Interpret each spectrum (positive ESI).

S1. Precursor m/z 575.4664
strong (>30%): 575.4664 [C36H63O5+ (precursor)] 557.4564 [C36H61O4+ loss of H2O]
weak (<5%): 461.3540 431.3601 279.2352 543.3927 539.4307 413.3443 [C28H45O2+] 59.0636 121.0989 389.3349 303.2519 [C17H35O4+] 521.4161 373.3470 [C26H45O+]
Interpretation: Best ion formula, uncertain: C36H63O5+. RT = 116 s

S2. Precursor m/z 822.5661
strong (>30%): 804.5504 [C46H79NO8P+ loss of H2O] 822.5604 [C46H81NO9P+ (precursor)]
medium (5-30%): 184.0725 [C5H15NO4P+]
Interpretation: Likely the lipid PC 38:6;O (C46H80NO9P, [M+H]+). RT = 259 s

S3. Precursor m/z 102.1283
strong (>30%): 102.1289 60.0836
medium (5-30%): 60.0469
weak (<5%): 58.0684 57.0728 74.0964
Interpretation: Best ion formula, uncertain: C6H16N+. May be an in-source fragment. RT = 283 s

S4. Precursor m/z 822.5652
strong (>30%): 822.5607 [C46H81NO9P+ (precursor)] 804.5516 [C46H79NO8P+ loss of H2O]
medium (5-30%): 184.0726 [C5H15NO4P+] 763.4847 639.4916 [C41H68O3P+]
Interpretation: Likely the lipid PC 38:6;O (C46H80NO9P, [M+H]+). RT = 279 s

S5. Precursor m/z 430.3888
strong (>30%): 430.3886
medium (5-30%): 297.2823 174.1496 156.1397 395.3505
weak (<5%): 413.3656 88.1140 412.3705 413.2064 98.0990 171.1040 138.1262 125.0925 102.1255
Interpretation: Composition C25H52NO4+; not identified further. A better scan would help confirm this. RT = 244 s

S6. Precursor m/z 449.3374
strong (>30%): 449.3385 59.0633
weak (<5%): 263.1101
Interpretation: Composition C26H45N2O4+; not identified further. Another ion of the same compound would help confirm this. RT = 201 s

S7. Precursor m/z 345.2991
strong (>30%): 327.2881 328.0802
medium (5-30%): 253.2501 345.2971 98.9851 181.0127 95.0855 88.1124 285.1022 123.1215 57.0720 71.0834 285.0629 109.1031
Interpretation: A weak lead: MG 17:0, C20H40O4, [M+H]+. RT = 182 s

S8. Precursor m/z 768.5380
strong (>30%): 376.2591 [C21H34N3O3+] 393.2855 [C21H37N4O3+]
medium (5-30%): 768.5328 [C42H70N7O6+ (precursor)] 751.5101 [C42H67N6O6+ loss of NH3]
Interpretation: Best ion formula, uncertain: C42H70N7O6+. Another ion of the same compound would help confirm this. RT = 42 s

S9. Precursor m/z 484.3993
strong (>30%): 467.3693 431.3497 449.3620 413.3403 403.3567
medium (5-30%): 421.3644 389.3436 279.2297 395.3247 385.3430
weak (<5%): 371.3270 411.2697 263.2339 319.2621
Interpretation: Losses from the precursor: H2O + NH3 to 449.3620. RT = 64 s

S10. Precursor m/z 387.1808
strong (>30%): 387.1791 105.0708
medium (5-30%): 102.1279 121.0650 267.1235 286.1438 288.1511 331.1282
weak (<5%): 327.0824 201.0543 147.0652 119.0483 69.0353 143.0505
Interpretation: Low-mass fragments fit 105.0708 C8H9+, 102.1279 C6H16N+. RT = 39 s

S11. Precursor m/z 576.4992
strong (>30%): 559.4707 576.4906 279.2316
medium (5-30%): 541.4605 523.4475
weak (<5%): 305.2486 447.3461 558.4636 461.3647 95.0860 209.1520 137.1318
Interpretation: Ranked ion formulas (unconfirmed): C36H66NO4+, score 0.87. Top candidate: [M+NH4]+ of C36H62O4. If C36H66NO4+: fragment formulas: 559.4707 C36H63O4+, 541.4605 C36H61O3+, 279.2316 C18H31O2+. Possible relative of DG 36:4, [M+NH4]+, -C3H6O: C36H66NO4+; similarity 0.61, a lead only. RT = 220 s

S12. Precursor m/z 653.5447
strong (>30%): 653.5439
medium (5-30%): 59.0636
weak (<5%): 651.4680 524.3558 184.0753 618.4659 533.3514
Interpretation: Composition C38H73N2O6+; not identified further. Another ion of the same compound would help confirm this. RT = 140 s

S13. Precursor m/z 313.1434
strong (>30%): 149.0238 [C8H5O3+] 91.0546 [C7H7+] 313.1427 [C19H21O4+ (precursor)] 205.0858 [C12H13O3+]
medium (5-30%): 239.0718 [C15H11O3+ loss of C4H10O]
weak (<5%): 65.0392 [C5H5+] 165.1257
Interpretation: [M+H]+ of C19H20O4; probably Benzyl butyl phthalate, CCCCOC(=O)c1ccccc1C(=O)OCc1ccccc1 or a near isomer. RT = 61 s.
Structure candidates for C19H20O4 [M+H]+, most likely first: Benzyl butyl phthalate, CCCCOC(=O)c1ccccc1C(=O)OCc1ccccc1 (0.45) | none of these (0.55)

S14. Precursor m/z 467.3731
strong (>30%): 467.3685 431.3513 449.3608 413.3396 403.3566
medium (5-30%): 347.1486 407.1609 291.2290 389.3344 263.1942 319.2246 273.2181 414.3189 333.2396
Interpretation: Losses from the precursor: 2 H2O to 431.3513, CH2O2 + H2O to 403.3566. Ranked ion formulas (unconfirmed): C28H51O5+, score 0.92. Top candidate: [M+H]+ of C28H50O5. If C28H51O5+: peaks explained: 449.3608 C28H49O4+, 431.3513 C28H47O3+, 413.3396 C28H45O2+, 403.3566 C27H47O2+. RT = 64 s

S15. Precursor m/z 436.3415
strong (>30%): 436.3412 [C26H46NO4+ (precursor)] 149.0231 [C8H5O3+] 391.2838 [C24H39O4+ loss of C2H7N]
medium (5-30%): 167.0330 279.1575
weak (<5%): 261.1496 419.3833 376.2650 71.0882 113.1321 419.3221 391.3311 88.1109 419.3582
Interpretation: Best ion formula, uncertain: C26H46NO4+. The call may need more than this one scan. RT = 216 s

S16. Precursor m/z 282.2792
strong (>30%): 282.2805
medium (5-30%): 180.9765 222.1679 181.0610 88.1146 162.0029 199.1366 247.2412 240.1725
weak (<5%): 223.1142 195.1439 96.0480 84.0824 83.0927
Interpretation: Best ion formula, uncertain: C18H36NO+. RT = 174 s

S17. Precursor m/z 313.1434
strong (>30%): 149.0232 [C8H5O3+] 91.0553 [C7H7+]
medium (5-30%): 205.0833 239.0692 [C15H11O3+ loss of C4H10O]
weak (<5%): 271.1524 222.1246
Interpretation: [M+H]+ of C19H20O4; probably Benzyl butyl phthalate, CCCCOC(=O)c1ccccc1C(=O)OCc1ccccc1 or a near isomer. Likely class: Benzene and substituted derivatives. RT = 177 s.
Structure candidates for C19H20O4 [M+H]+, most likely first: Benzyl butyl phthalate, CCCCOC(=O)c1ccccc1C(=O)OCc1ccccc1 (0.83) | none of these (0.17)

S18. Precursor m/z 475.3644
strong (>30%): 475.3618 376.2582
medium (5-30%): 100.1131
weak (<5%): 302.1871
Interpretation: Low-mass fragments fit 100.1131 C6H14N+. Ranked ion formulas (unconfirmed): C27H47N4O3+, score 0.08. RT = 40 s

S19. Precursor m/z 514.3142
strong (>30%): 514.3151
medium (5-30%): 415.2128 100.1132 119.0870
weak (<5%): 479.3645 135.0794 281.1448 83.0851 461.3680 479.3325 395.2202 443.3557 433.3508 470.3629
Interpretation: Low-mass fragments fit 100.1132 C6H14N+, 83.0851 C6H11+. RT = 47 s

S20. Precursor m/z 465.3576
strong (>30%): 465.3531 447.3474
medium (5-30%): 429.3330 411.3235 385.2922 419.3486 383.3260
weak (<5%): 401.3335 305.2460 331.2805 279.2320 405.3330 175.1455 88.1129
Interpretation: Losses from the precursor: H2O to 447.3474. Low-mass fragments fit 88.1129 C5H14N+. RT = 52 s

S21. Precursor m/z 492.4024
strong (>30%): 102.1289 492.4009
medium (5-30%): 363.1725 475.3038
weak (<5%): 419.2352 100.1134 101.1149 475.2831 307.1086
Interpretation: Low-mass fragments fit 102.1289 C6H16N+. Ranked ion formulas (unconfirmed): C30H54NO4+, score 0.18. RT = 216 s

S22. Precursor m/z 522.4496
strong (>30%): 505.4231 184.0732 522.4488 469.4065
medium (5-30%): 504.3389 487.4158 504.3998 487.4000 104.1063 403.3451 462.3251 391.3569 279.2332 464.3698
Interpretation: Losses from the precursor: NH3 to 505.4231, H2O + NH3 to 487.4158. Low-mass fragments fit 104.1063 C5H14NO+. RT = 183 s

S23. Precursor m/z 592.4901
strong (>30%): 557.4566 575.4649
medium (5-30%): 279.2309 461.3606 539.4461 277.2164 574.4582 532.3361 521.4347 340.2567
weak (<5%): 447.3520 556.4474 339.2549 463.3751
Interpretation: Losses from the precursor: NH3 to 575.4649, H2O + NH3 to 557.4566. Ranked ion formulas (unconfirmed): C34H67NNaO5+, score 0.27. RT = 121 s

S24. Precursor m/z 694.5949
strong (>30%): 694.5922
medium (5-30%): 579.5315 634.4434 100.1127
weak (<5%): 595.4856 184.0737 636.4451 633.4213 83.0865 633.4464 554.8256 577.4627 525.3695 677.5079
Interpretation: Low-mass fragments fit 100.1127 C6H14N+, 83.0865 C6H11+. RT = 140 s

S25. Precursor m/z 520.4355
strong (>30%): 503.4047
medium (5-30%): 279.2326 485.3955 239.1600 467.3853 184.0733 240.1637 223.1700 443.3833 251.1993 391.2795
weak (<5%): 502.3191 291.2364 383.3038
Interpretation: Best ion formula, uncertain: C32H58NO4+. The call may need more than this one scan. RT = 167 s

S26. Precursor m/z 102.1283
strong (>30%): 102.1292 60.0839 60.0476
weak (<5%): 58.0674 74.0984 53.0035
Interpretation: Best ion formula, uncertain: C6H16N+. RT = 182 s

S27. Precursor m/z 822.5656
strong (>30%): 822.5607 [C46H81NO9P+ (precursor)] 804.5522 [C46H79NO8P+ loss of H2O]
medium (5-30%): 184.0723 [C9H12O4+•] 763.4861 639.4920 [C41H68O3P+]
weak (<5%): 762.4704
Interpretation: Likely the lipid PC 38:6;O (C46H80NO9P, [M+H]+). RT = 297 s

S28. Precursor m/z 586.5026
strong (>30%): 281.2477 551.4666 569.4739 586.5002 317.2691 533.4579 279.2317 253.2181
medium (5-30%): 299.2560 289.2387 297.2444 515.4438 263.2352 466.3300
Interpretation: Losses from the precursor: H2O + NH3 to 551.4666. RT = 134 s

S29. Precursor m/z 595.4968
strong (>30%): 577.4829 [C36H65O5+ loss of H2O] 595.4926 [C36H67O6+ (precursor)] 559.4729 [C36H63O4+ loss of 2 H2O] 560.4778 [C36H64O4+•]
medium (5-30%): 496.3404 405.3745 [C27H49O2+] 184.0733 [C9H12O4+•] 542.4625 435.3496 [C27H47O4+] 535.2956 391.3569 [C26H47O2+] 578.4741 463.3733 523.4537 [C36H59O2+ loss of H8O4]
Interpretation: C36H67O6+; most likely C36H66O6 as [M+H]+. No structure assigned. RT = 119 s

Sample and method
Run type: pooled QC
Project: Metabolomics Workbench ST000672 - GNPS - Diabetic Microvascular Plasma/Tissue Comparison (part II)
